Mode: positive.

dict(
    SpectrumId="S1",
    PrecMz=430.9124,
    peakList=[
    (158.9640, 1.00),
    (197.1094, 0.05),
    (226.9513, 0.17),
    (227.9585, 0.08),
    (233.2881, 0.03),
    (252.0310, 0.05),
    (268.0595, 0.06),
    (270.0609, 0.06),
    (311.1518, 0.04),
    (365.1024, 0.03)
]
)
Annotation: Likely salt cluster ion: C6O6F9Na4+. A better scan would help confirm this. It comes off at 800 s. Energy setting: 15.

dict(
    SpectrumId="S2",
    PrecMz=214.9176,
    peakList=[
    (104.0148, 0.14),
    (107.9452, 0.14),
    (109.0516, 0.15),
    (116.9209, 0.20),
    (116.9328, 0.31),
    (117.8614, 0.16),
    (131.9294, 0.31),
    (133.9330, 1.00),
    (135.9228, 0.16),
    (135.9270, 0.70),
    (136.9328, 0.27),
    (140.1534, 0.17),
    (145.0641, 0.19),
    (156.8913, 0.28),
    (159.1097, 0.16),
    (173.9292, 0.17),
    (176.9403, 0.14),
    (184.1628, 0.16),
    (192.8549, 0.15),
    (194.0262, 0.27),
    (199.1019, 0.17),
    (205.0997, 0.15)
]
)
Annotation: Likely inorganic or metal-containing ion. A better scan would help confirm this. It comes off at 804 s. Energy setting: 15.

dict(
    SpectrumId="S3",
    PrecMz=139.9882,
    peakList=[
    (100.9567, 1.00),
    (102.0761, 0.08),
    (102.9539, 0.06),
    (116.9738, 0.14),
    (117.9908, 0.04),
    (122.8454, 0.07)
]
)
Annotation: Likely inorganic or metal-containing ion. It comes off at 805 s. Energy setting: 15.

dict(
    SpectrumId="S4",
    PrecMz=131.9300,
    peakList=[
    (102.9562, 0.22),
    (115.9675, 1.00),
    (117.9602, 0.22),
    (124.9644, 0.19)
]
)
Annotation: Likely inorganic or metal-containing ion. It comes off at 809 s. Energy setting: 15.

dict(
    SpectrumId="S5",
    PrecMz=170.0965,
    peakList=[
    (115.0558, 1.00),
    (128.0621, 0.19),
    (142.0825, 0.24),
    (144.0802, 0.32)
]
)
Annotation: Best ion formula, uncertain: C12H12N+. The spectrum may be mixed. It comes off at 814 s. Energy setting: 15.
Peak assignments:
144.0802 = C10H10N+ (loss of C2H2)
115.0558 = C9H7+ (loss of C3H5N)

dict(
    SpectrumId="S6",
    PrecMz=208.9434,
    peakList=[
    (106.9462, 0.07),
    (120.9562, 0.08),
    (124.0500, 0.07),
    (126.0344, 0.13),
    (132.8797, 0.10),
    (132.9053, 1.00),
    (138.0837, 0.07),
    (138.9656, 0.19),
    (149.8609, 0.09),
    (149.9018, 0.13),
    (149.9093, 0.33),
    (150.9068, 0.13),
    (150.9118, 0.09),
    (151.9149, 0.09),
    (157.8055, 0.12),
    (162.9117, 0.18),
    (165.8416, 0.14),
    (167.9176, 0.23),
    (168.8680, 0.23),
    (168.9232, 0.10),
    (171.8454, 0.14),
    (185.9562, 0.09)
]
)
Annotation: Likely inorganic or metal-containing ion. A better scan would help confirm this. It comes off at 832 s. Energy setting: 15.

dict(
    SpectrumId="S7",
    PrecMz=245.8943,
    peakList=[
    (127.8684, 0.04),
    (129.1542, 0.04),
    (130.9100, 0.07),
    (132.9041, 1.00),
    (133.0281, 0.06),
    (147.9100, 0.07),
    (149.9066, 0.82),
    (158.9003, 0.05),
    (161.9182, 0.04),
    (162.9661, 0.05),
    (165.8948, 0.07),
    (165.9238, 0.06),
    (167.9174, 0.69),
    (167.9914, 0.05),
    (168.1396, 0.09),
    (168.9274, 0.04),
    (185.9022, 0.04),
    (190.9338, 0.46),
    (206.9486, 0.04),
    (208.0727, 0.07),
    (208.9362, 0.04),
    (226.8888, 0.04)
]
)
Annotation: Likely inorganic or metal-containing ion. It comes off at 833 s. Energy setting: 15.

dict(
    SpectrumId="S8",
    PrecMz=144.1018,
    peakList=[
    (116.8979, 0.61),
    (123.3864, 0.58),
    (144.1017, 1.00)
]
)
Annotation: Best ion formula, uncertain: C7H14NO2+. A better scan would help confirm this. Much of the strong signal is not assigned to this ion. The spectrum may be mixed. It comes off at 833 s. Energy setting: 15.

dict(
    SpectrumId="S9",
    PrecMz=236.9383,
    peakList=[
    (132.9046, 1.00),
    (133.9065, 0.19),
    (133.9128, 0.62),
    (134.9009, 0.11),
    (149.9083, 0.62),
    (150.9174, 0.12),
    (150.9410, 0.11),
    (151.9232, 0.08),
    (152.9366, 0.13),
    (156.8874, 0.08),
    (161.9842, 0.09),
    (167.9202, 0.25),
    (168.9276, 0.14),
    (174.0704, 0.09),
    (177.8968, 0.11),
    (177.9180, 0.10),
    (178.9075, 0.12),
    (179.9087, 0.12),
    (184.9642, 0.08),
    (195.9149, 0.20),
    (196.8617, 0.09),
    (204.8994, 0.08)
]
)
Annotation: Likely inorganic or metal-containing ion. It comes off at 834 s. Energy setting: 15.

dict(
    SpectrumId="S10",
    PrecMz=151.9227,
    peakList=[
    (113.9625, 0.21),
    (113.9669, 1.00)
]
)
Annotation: Likely inorganic or metal-containing ion. A better scan would help confirm this. It comes off at 841 s. Energy setting: 15.

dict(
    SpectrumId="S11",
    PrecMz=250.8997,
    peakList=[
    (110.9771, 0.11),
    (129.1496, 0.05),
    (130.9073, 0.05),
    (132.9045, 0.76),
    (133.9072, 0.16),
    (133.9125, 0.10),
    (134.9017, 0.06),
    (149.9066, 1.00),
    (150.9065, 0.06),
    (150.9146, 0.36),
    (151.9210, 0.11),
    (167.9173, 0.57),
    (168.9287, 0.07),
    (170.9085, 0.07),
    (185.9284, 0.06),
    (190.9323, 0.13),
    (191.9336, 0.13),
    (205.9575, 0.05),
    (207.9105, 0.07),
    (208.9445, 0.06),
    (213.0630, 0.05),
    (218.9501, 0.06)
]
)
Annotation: Likely inorganic or metal-containing ion. It comes off at 842 s. Energy setting: 15.

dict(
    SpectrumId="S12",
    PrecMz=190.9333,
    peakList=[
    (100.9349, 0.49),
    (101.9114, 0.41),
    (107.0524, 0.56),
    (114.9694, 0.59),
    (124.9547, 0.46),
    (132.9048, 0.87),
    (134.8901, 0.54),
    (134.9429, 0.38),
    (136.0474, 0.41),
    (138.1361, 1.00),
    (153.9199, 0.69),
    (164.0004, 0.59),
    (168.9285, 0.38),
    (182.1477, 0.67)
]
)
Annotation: Likely inorganic or metal-containing ion. A better scan would help confirm this. It comes off at 844 s. Energy setting: 15.

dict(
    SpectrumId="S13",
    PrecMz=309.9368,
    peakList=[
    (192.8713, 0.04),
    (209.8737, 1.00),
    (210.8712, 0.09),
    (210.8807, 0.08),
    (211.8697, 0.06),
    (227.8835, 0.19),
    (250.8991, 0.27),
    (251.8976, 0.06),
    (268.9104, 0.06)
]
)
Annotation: Likely inorganic or metal-containing ion. It comes off at 848 s. Energy setting: 15.

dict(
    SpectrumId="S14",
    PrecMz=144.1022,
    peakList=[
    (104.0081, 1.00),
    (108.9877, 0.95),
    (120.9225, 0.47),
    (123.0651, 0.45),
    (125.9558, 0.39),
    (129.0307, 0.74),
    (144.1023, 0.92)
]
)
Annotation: Best ion formula, uncertain: C7H14NO2+. A better scan would help confirm this. Much of the strong signal is not assigned to this ion. It comes off at 852 s. Energy setting: 15.

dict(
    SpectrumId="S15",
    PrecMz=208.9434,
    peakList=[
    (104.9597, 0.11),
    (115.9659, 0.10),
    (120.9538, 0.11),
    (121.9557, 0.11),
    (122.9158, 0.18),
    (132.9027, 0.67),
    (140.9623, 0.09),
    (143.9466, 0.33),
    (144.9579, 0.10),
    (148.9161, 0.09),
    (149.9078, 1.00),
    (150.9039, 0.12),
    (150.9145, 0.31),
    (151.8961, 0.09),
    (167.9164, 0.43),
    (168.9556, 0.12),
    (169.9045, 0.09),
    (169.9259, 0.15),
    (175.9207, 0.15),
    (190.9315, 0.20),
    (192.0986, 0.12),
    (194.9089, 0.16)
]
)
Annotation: Likely inorganic or metal-containing ion. A better scan would help confirm this. It comes off at 852 s. Energy setting: 15.

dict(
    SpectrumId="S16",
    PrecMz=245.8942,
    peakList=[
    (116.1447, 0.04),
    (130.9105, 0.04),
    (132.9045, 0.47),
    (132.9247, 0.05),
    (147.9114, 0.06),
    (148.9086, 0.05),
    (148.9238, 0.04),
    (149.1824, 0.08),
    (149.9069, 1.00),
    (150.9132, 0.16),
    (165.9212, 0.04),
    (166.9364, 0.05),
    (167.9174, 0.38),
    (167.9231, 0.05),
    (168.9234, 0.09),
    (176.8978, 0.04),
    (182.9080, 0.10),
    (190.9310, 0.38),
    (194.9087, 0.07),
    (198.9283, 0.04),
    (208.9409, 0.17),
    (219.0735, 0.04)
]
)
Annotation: Likely inorganic or metal-containing ion. It comes off at 853 s. Energy setting: 15.

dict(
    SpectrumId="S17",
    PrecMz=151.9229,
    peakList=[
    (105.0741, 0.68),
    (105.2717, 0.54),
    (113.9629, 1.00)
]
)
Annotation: Likely inorganic or metal-containing ion. A better scan would help confirm this. It comes off at 857 s. Energy setting: 15.

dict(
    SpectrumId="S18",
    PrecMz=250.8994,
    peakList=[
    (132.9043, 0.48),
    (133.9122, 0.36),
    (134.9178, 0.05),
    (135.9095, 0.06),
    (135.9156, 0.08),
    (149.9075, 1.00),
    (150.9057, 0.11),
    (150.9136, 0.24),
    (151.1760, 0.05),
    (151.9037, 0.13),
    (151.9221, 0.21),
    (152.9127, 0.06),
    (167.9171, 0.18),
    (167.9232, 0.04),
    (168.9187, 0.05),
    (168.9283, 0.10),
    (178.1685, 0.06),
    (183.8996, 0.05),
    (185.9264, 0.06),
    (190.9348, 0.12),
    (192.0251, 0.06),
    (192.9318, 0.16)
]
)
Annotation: Likely inorganic or metal-containing ion. It comes off at 862 s. Energy setting: 15.

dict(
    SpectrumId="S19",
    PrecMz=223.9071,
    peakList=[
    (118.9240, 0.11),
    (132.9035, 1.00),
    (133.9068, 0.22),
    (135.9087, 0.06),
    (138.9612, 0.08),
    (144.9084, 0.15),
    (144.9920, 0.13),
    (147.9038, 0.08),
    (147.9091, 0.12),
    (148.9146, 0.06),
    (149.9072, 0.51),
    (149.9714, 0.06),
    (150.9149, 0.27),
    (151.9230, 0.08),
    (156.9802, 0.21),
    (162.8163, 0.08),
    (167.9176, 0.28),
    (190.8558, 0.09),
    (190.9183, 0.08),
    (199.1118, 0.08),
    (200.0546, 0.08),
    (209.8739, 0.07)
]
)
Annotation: Likely inorganic or metal-containing ion. A better scan would help confirm this. The spectrum may be mixed. It comes off at 870 s. Energy setting: 15.

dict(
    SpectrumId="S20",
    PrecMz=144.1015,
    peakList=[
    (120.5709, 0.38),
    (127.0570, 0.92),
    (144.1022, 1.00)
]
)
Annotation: Best ion formula, uncertain: C7H14NO2+. A better scan would help confirm this. Much of the strong signal is not assigned to this ion. It comes off at 873 s. Energy setting: 15.

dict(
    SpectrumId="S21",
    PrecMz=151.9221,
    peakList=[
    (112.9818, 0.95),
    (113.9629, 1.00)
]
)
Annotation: Likely inorganic or metal-containing ion. A better scan would help confirm this. It comes off at 873 s. Energy setting: 15.

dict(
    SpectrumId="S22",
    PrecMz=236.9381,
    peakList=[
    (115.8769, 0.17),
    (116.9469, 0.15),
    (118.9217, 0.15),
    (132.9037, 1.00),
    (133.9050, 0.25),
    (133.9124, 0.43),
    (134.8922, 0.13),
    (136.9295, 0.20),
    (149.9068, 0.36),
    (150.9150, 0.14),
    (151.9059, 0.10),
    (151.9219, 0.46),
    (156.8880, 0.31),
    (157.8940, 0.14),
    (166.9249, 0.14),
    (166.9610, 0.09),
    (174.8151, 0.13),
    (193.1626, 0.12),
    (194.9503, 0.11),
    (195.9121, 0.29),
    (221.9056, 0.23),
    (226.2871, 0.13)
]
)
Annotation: Likely inorganic or metal-containing ion. A better scan would help confirm this. It comes off at 875 s. Energy setting: 15.

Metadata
Instrument: Waters SYNAPT G2-S
